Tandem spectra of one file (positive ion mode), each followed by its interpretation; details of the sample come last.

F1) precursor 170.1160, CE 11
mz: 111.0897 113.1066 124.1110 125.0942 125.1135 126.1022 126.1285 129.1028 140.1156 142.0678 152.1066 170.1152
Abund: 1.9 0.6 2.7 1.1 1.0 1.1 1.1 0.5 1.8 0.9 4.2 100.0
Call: Best ion formula, uncertain: C9H16NO2+. Retention time: 6.8 min.

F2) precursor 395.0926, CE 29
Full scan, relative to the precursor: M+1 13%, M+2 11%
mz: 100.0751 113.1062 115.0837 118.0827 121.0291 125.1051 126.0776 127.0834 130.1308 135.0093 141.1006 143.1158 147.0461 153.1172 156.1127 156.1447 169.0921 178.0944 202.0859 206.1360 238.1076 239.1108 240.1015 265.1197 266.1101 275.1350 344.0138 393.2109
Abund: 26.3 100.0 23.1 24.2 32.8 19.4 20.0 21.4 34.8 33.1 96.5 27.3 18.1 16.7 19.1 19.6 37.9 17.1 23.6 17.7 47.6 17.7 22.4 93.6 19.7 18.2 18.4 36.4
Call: Fragments with one fitting formula: 141.1006 C7H13N2O+, 113.1062 C6H13N2+, 100.0751 C5H10NO+. No formula scored well. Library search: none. Retention time: 6.8 min.

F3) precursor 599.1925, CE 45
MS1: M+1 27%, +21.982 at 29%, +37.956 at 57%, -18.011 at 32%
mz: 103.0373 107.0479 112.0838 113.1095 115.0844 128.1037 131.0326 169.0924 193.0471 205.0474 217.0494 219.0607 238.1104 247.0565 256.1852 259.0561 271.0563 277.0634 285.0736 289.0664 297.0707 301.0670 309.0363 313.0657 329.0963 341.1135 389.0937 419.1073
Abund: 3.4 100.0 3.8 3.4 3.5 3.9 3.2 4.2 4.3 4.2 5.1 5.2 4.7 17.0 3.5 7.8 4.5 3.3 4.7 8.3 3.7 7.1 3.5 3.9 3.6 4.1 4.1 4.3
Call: [M+H]+ of C27H34O15, probably Phloretin + C-Hex, C-Hex, O=C(CCc1ccc(O)cc1)c1c(O)c(C2OC(CO)C(O)C(O)C2O)c(O)c(C2OC(CO)C(O)C(O)C2O)c1O. Retention time: 6.7 min.
Peak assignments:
419.1073: C24H19O7+ (loss of C3H16O8)
301.0670: C16H13O6+
285.0736: C16H13O5+
205.0474: C11H9O4+
193.0471: C10H9O4+
107.0479: C7H7O+ hydroxybenzyl
Ranked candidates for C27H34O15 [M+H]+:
Phloretin + C-Hex, C-Hex, O=C(CCc1ccc(O)cc1)c1c(O)c(C2OC(CO)C(O)C(O)C2O)c(O)c(C2OC(CO)C(O)C(O)C2O)c1O: 73%
something else: 27%

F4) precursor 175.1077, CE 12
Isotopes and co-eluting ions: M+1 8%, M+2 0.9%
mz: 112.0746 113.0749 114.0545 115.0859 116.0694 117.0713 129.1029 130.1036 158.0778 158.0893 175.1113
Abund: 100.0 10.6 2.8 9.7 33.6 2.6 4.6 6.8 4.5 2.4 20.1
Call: Likely formula C7H14N2O3 ([M+H]+, ion C7H15N2O3+). Retention time: 7.0 min.
Peak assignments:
116.0694: C5H10NO2+ (loss of C2H5NO)
115.0859: C5H11N2O+ (loss of C2H4O2)
112.0746: C6H10NO+ (loss of CH5NO2)

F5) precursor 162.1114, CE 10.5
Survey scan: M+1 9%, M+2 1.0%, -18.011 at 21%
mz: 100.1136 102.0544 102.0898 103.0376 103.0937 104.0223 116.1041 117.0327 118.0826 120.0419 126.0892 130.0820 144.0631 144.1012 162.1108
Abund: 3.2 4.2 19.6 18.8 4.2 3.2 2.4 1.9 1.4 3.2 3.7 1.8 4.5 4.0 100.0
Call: Ion formula C7H16NO3+; adduct and structure open. This scan alone may not settle the call. Retention time: 7.1 min.
Peak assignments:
162.1108: C7H16NO3+ (precursor)
144.1012: C7H14NO2+ (loss of H2O)
126.0892: C7H12NO+ (loss of 2 H2O)
103.0376: C4H7O3+ (loss of C3H9N)
102.0898: C5H12NO+ (loss of C2H4O2)
102.0544: C4H8NO2+ (loss of C3H8O)
Ranked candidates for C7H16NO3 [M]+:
Carnitine, C[N+](C)(C)CC(O)CC(=O)O: 18%
CC(=O)OC(O)C[N+](C)(C)C (in silico): 13%
(2-hydroxy-3-methoxy-3-oxopropyl)-trimethylazanium, COC(=O)C(O)C[N+](C)(C)C: 9%
something else: 60%

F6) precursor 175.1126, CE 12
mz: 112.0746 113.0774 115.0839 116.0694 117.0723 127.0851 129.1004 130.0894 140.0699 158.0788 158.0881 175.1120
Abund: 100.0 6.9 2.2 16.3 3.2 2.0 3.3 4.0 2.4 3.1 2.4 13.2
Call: No formula scored well. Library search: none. Retention time: 7.0 min.

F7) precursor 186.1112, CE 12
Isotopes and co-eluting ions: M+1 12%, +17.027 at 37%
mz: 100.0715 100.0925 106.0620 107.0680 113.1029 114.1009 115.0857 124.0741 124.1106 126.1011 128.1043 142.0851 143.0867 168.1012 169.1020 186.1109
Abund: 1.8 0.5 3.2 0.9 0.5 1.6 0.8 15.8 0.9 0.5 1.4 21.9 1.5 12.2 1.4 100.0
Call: Likely formula C9H15NO3 ([M+H]+, ion C9H16NO3+). This scan alone may not settle the call. Retention time: 6.8 min.
Peak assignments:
186.1109: C9H16NO3+ (precursor)
168.1012: C9H14NO2+ (loss of H2O)
142.0851: C7H12NO2+ (loss of C2H4O)
124.0741: C7H10NO+ (loss of C2H6O2)

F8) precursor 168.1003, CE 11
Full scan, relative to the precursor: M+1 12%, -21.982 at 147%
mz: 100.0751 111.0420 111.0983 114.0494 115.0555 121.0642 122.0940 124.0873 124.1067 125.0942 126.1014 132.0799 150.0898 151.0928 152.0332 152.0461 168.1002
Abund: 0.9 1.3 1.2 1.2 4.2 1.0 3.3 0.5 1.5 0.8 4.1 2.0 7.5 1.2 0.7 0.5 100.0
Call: Best ion formula, uncertain: C9H14NO2+. Retention time: 6.9 min.

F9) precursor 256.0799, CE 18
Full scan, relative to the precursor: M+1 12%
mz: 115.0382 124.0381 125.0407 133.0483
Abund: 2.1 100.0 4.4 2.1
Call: [M+H]+ of C11H13NO6; best candidate, uncertain: ribosylnicotinic acid, O=C([O-])c1ccc[n+](C2OC(CO)C(O)C2O)c1. Retention time: 6.8 min.
Peak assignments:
124.0381: C6H6NO2+ (loss of C5H8O4)
Ranked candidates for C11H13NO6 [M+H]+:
ribosylnicotinic acid, O=C([O-])c1ccc[n+](C2OC(CO)C(O)C2O)c1: 69%
O=C([O-])c1ccc[n+](C2OCC(O)C(O)C2O)c1: 3%
something else: 28%

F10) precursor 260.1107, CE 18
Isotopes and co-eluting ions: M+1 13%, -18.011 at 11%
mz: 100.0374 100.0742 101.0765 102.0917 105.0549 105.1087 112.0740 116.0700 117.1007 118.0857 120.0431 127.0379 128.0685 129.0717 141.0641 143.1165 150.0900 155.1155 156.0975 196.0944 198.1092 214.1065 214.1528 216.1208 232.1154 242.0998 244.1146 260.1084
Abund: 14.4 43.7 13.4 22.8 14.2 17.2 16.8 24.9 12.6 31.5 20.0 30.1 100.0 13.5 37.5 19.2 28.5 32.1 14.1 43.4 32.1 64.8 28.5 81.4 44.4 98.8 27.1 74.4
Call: Mass differences fit H2O to 242.0998, CO to 232.1154, CO2 to 216.1208, C5H8O4 to 128.0685. Fragments with one fitting formula: 150.0900 C9H12NO+, 141.0641 C6H9N2O2+, 127.0379 C6H7O3+, 117.1007 C5H13N2O+. No formula scored well. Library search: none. Retention time: 7.0 min.

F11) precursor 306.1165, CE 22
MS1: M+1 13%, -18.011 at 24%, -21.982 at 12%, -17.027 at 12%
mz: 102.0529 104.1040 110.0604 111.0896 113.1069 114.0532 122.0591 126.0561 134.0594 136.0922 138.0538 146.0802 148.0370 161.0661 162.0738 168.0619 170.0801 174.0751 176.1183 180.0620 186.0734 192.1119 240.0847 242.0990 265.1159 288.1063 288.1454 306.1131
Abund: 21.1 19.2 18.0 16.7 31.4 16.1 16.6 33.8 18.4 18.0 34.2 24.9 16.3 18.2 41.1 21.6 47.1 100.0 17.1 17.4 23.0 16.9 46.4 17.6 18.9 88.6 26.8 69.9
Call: Mass differences fit H2O to 288.1063, C5H8O4 to 174.0751. Fragments with one fitting formula: 138.0538 C7H8NO2+, 122.0591 C7H8NO+. No formula scored well. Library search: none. Retention time: 7.0 min.

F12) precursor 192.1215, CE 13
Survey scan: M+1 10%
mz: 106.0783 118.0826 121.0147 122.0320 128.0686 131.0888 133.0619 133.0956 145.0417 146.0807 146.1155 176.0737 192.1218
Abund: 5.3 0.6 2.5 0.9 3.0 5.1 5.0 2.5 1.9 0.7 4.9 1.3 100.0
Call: Mass differences fit CH2O2 to 146.1155. Fragments with one fitting formula: 133.0956 C5H13N2O2+. No formula scored well. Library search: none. Retention time: 6.9 min.

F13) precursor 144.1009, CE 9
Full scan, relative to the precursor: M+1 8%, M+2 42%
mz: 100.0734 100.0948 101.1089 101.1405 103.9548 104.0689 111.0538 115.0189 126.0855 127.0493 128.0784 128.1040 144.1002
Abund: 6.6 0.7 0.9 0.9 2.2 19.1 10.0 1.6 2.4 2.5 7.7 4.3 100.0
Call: Best ion formula, uncertain: C7H14NO2+. Retention time: 6.9 min.

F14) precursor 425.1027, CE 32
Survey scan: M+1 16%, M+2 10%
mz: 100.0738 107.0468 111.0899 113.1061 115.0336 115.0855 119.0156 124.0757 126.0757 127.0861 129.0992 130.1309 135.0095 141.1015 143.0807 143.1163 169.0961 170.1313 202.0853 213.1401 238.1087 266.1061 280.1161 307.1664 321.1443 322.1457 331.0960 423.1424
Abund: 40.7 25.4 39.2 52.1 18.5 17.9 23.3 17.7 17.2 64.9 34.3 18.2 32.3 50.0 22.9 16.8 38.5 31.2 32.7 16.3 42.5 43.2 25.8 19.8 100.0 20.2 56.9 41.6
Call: Fragments with one fitting formula: 143.1163 C7H15N2O+, 115.0855 C5H11N2O+, 113.1061 C6H13N2+. No formula scored well. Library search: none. Retention time: 6.8 min.

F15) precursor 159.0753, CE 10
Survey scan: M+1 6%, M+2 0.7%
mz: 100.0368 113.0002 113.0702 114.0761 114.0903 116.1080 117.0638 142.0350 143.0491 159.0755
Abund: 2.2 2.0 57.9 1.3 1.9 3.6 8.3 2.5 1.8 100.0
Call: Mass differences fit C2H2O to 117.0638, CH2O2 to 113.0702. Tentative formulas, best first: C6H11N2O3+, score 0.90. The first would be C6H10N2O3 as [M+H]+. If C6H11N2O3+: assigned ions: 117.0638 C4H9N2O2+, 113.0702 C5H9N2O+. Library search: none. Retention time: 7.0 min.

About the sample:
Source: Homo sapiens
MS platform: Agilent 6550 QTOF
Clinical group: unexplained infertility
Material: follicular fluid
Method: HILIC positive mode
Sample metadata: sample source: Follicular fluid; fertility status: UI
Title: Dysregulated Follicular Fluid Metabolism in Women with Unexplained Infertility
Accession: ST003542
